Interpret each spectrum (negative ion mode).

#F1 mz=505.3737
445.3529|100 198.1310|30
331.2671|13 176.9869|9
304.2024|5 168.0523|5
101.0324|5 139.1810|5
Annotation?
Tentative composition C27H53O8-. A better scan would help confirm this. Confidence 0.83. RT = 11.7 min CE 30.
Fragment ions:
- m/z 445.3529 C25H49O6- (loss of C2H4O2)

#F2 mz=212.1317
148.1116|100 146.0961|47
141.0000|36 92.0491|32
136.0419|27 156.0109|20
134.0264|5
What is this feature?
No formula scored well. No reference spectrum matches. The spectrum may be mixed. RT = 11.7 min CE 30.

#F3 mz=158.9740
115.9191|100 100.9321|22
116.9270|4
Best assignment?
Likely inorganic or metal-containing ion. Confidence 0.80. RT = 11.7 min CE 30.

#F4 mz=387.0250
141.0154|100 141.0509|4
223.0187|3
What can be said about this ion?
Reads as salt cluster ion (C10H15O10Na4-). Confidence 0.79. RT = 11.7 min CE 30.

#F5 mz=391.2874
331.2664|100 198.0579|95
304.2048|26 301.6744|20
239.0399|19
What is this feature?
Tentative composition C21H43O4S-. A better scan would help confirm this. RT = 11.7 min CE 30.

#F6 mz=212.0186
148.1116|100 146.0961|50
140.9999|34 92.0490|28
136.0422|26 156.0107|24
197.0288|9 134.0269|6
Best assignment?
No formula scored well. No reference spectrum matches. The spectrum may be mixed. RT = 11.7 min CE 30.

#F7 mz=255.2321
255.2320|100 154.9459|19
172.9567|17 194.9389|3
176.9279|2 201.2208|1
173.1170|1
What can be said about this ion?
Tentative composition C16H31O2-. RT = 11.7 min CE 30.

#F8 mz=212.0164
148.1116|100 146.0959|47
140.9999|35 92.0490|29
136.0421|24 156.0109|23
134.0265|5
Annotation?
No formula scored well. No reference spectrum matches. The spectrum may be mixed. RT = 11.7 min CE 30.

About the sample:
Source: Homo sapiens
MS platform: Thermo Q Exactive Plus Orbitrap
Sample: time: time point 14; method: CSH, negative mode; material: jejunum lumen supernatant; factor: Time point 14
Study: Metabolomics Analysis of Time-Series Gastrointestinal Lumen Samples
